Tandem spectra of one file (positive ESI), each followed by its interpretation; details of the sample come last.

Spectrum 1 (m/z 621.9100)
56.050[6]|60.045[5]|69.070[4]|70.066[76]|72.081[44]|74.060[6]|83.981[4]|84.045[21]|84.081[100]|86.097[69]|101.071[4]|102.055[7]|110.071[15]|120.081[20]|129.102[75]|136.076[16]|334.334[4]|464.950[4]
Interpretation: Small ions: 136.076 C8H10NO+, 129.102 C6H13N2O+, 120.081 C8H10N+, 110.071 C5H8N3+, 102.055 C4H8NO2+, 86.097 C5H12N+, 84.081 C5H10N+, 84.045 C4H6NO+, 74.060 C3H8NO+, 72.081 C4H10N+, 70.066 C4H8N+, 56.050 C3H6N+. No confident formula. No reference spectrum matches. Retention time: 3.8 min.

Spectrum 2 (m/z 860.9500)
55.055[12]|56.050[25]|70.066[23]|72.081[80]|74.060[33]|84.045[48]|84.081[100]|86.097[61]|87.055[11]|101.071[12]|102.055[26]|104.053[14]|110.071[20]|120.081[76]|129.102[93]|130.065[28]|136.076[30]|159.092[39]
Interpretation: Small ions: 159.092 C10H11N2+, 136.076 C8H10NO+, 130.065 C9H8N+, 129.102 C6H13N2O+, 120.081 C8H10N+, 110.071 C5H8N3+, 102.055 C4H8NO2+, 101.071 C4H9N2O+, 87.055 C3H7N2O+, 86.097 C5H12N+, 84.081 C5H10N+, 84.045 C4H6NO+, 74.060 C3H8NO+, 72.081 C4H10N+, 70.066 C4H8N+, 56.050 C3H6N+, 55.055 C4H7+. No confident formula. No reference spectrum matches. Retention time: 4.1 min.

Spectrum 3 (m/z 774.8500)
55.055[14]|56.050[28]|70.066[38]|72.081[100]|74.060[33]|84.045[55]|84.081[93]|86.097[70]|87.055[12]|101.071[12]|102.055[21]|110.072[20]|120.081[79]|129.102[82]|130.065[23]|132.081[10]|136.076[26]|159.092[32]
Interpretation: Small ions: 159.092 C10H11N2+, 136.076 C8H10NO+, 132.081 C9H10N+, 130.065 C9H8N+, 129.102 C6H13N2O+, 120.081 C8H10N+, 110.072 C5H8N3+, 102.055 C4H8NO2+, 101.071 C4H9N2O+, 87.055 C3H7N2O+, 86.097 C5H12N+, 84.081 C5H10N+, 84.045 C4H6NO+, 74.060 C3H8NO+, 72.081 C4H10N+, 70.066 C4H8N+, 56.050 C3H6N+, 55.055 C4H7+. No confident formula. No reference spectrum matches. Retention time: 4.1 min.

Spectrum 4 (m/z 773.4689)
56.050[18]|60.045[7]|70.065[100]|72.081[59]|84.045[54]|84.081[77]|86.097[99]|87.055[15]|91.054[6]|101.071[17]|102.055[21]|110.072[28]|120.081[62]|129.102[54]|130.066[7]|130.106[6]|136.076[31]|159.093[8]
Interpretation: Small ions: 136.076 C8H10NO+, 130.066 C9H8N+, 129.102 C6H13N2O+, 120.081 C8H10N+, 110.072 C5H8N3+, 102.055 C4H8NO2+, 101.071 C4H9N2O+, 91.054 C7H7+, 87.055 C3H7N2O+, 86.097 C5H12N+, 84.081 C5H10N+, 84.045 C4H6NO+, 72.081 C4H10N+, 70.065 C4H8N+, 60.045 C2H6NO+, 56.050 C3H6N+. No confident formula. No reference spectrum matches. Retention time: 4.3 min.

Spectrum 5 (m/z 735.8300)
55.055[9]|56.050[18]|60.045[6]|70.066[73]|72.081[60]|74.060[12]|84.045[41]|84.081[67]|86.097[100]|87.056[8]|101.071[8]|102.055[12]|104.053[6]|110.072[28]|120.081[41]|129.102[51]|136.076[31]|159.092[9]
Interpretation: Small ions: 159.092 C10H11N2+, 136.076 C8H10NO+, 129.102 C6H13N2O+, 120.081 C8H10N+, 110.072 C5H8N3+, 102.055 C4H8NO2+, 101.071 C4H9N2O+, 87.056 C3H7N2O+, 86.097 C5H12N+, 84.081 C5H10N+, 84.045 C4H6NO+, 74.060 C3H8NO+, 72.081 C4H10N+, 70.066 C4H8N+, 60.045 C2H6NO+, 56.050 C3H6N+, 55.055 C4H7+. No confident formula. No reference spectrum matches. Retention time: 4.6 min.

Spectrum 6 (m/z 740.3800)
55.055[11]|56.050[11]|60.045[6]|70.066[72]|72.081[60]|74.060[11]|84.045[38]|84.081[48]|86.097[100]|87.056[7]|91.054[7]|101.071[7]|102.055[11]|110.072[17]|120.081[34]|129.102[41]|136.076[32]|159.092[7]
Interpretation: Small ions: 159.092 C10H11N2+, 136.076 C8H10NO+, 129.102 C6H13N2O+, 120.081 C8H10N+, 110.072 C5H8N3+, 102.055 C4H8NO2+, 101.071 C4H9N2O+, 91.054 C7H7+, 87.056 C3H7N2O+, 86.097 C5H12N+, 84.081 C5H10N+, 84.045 C4H6NO+, 74.060 C3H8NO+, 72.081 C4H10N+, 70.066 C4H8N+, 60.045 C2H6NO+, 56.050 C3H6N+, 55.055 C4H7+. No confident formula. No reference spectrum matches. Retention time: 4.6 min.

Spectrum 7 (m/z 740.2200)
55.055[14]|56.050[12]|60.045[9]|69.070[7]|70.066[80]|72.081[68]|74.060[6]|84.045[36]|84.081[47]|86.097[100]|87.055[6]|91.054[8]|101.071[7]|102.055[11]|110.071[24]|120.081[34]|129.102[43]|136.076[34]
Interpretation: Small ions: 136.076 C8H10NO+, 129.102 C6H13N2O+, 120.081 C8H10N+, 110.071 C5H8N3+, 102.055 C4H8NO2+, 101.071 C4H9N2O+, 91.054 C7H7+, 87.055 C3H7N2O+, 86.097 C5H12N+, 84.081 C5H10N+, 84.045 C4H6NO+, 74.060 C3H8NO+, 72.081 C4H10N+, 70.066 C4H8N+, 69.070 C5H9+, 60.045 C2H6NO+, 56.050 C3H6N+, 55.055 C4H7+. Formula candidates: C37H34N5O12+ (95% of fragment height). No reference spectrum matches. Retention time: 4.7 min.

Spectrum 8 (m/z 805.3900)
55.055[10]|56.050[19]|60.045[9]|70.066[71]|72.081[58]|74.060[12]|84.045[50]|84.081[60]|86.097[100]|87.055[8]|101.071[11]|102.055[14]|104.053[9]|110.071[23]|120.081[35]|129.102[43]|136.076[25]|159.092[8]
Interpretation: Small ions: 159.092 C10H11N2+, 136.076 C8H10NO+, 129.102 C6H13N2O+, 120.081 C8H10N+, 110.071 C5H8N3+, 102.055 C4H8NO2+, 101.071 C4H9N2O+, 87.055 C3H7N2O+, 86.097 C5H12N+, 84.081 C5H10N+, 84.045 C4H6NO+, 74.060 C3H8NO+, 72.081 C4H10N+, 70.066 C4H8N+, 60.045 C2H6NO+, 56.050 C3H6N+. No confident formula. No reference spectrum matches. Retention time: 4.7 min.

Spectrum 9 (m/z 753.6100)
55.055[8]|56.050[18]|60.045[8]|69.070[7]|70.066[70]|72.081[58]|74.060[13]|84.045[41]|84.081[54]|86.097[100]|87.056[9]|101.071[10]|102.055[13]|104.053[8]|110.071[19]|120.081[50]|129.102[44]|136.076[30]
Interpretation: Small ions: 136.076 C8H10NO+, 129.102 C6H13N2O+, 120.081 C8H10N+, 110.071 C5H8N3+, 102.055 C4H8NO2+, 101.071 C4H9N2O+, 87.056 C3H7N2O+, 86.097 C5H12N+, 84.081 C5H10N+, 84.045 C4H6NO+, 74.060 C3H8NO+, 72.081 C4H10N+, 70.066 C4H8N+, 69.070 C5H9+, 60.045 C2H6NO+, 56.050 C3H6N+, 55.055 C4H7+. Formula candidates: C42H81N4O7+ (95% of fragment height). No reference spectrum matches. Retention time: 4.7 min.

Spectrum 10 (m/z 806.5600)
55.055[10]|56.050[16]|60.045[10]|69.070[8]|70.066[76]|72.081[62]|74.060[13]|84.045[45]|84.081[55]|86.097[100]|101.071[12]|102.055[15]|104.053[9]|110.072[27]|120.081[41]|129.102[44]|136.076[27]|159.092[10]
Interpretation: Small ions: 159.092 C10H11N2+, 136.076 C8H10NO+, 129.102 C6H13N2O+, 120.081 C8H10N+, 110.072 C5H8N3+, 102.055 C4H8NO2+, 101.071 C4H9N2O+, 86.097 C5H12N+, 84.081 C5H10N+, 84.045 C4H6NO+, 74.060 C3H8NO+, 72.081 C4H10N+, 70.066 C4H8N+, 69.070 C5H9+, 60.045 C2H6NO+, 56.050 C3H6N+, 55.055 C4H7+. No confident formula. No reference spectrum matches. Retention time: 4.8 min.

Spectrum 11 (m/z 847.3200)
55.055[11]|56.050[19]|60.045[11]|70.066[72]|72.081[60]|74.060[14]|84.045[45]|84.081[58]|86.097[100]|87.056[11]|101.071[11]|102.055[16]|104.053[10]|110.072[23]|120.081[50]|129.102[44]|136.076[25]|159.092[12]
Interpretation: Small ions: 159.092 C10H11N2+, 136.076 C8H10NO+, 129.102 C6H13N2O+, 120.081 C8H10N+, 110.072 C5H8N3+, 102.055 C4H8NO2+, 101.071 C4H9N2O+, 87.056 C3H7N2O+, 86.097 C5H12N+, 84.081 C5H10N+, 84.045 C4H6NO+, 74.060 C3H8NO+, 72.081 C4H10N+, 70.066 C4H8N+, 60.045 C2H6NO+, 56.050 C3H6N+, 55.055 C4H7+. No confident formula. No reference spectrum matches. Retention time: 4.8 min.

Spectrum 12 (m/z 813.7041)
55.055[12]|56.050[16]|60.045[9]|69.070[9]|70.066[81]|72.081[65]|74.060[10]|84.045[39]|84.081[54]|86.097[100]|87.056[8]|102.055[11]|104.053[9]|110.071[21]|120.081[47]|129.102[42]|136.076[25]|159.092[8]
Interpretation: Small ions: 159.092 C10H11N2+, 136.076 C8H10NO+, 129.102 C6H13N2O+, 120.081 C8H10N+, 110.071 C5H8N3+, 102.055 C4H8NO2+, 87.056 C3H7N2O+, 86.097 C5H12N+, 84.081 C5H10N+, 84.045 C4H6NO+, 74.060 C3H8NO+, 72.081 C4H10N+, 70.066 C4H8N+, 69.070 C5H9+, 60.045 C2H6NO+, 56.050 C3H6N+, 55.055 C4H7+. No confident formula. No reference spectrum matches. Retention time: 4.9 min.

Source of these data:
Species: Mus musculus
MS platform: Q Exactive
Study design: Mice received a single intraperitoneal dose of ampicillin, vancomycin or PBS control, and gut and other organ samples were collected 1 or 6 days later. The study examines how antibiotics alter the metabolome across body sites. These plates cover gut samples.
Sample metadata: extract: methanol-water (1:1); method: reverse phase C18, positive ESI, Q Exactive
Title: ABX 3D Mouse Plates 1-16
